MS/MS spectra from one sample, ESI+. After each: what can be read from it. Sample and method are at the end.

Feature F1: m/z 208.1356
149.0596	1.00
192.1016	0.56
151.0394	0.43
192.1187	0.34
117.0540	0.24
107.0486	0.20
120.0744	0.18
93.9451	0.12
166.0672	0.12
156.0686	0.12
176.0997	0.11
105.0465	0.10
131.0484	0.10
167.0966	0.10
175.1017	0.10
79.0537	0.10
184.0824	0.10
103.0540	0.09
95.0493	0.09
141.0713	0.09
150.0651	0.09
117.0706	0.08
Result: Neutral losses: C3H9N to 149.0596. Elutes at 1015 s.

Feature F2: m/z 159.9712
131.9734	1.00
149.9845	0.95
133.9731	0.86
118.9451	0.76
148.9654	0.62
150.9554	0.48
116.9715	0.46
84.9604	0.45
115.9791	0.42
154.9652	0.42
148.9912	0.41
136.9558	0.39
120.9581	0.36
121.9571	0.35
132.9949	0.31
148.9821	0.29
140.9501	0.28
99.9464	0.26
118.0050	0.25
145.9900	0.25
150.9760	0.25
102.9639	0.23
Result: Neutral losses: CO2 to 115.9791. Elutes at 1021 s.

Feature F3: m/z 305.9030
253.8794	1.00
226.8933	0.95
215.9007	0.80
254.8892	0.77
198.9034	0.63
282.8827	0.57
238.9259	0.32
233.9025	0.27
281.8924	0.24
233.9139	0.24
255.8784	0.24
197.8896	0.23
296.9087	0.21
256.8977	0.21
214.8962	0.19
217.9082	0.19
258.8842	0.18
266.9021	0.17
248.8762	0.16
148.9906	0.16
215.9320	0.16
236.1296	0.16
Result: Formula candidates: C7H5BrN3O2S2+ (score 0.18, explains 62%). Elutes at 1032 s.

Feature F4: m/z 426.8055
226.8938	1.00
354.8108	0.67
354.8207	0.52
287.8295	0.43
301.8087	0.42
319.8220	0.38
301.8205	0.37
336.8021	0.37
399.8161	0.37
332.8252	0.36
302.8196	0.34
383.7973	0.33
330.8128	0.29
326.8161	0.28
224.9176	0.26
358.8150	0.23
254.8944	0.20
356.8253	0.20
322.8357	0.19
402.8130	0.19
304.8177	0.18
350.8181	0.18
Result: Neutral losses: HNCO to 383.7973. Elutes at 1035 s.

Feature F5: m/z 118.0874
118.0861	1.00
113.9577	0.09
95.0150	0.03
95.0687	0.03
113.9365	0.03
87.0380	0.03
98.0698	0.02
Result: Best ion formula, uncertain: C5H12NO2+. Elutes at 1060 s.

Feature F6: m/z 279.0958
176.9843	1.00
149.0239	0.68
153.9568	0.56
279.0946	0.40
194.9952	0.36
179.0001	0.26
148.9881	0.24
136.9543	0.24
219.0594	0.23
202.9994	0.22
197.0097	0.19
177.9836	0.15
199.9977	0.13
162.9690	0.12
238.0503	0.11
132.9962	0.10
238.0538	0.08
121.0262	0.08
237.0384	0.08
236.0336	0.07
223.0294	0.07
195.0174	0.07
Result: Reads as metal adduct ion. (p = 0.58). Elutes at 1081 s.

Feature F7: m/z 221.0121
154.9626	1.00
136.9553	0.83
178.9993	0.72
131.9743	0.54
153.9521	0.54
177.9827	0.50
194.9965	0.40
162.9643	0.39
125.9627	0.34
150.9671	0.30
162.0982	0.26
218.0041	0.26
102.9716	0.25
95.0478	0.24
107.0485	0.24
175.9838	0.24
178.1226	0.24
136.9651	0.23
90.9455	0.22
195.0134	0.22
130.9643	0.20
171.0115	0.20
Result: Neutral losses: C2H2O to 178.9993. Elutes at 1101 s.

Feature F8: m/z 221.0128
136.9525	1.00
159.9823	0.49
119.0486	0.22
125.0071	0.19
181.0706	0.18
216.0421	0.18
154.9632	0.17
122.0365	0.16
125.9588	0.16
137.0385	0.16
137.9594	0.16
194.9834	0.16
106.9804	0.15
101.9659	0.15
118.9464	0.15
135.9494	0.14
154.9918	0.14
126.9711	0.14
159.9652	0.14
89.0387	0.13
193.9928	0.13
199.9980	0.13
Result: Formula candidates: C7H9O6S+ (score 0.13, explains 42%). Elutes at 1131 s.
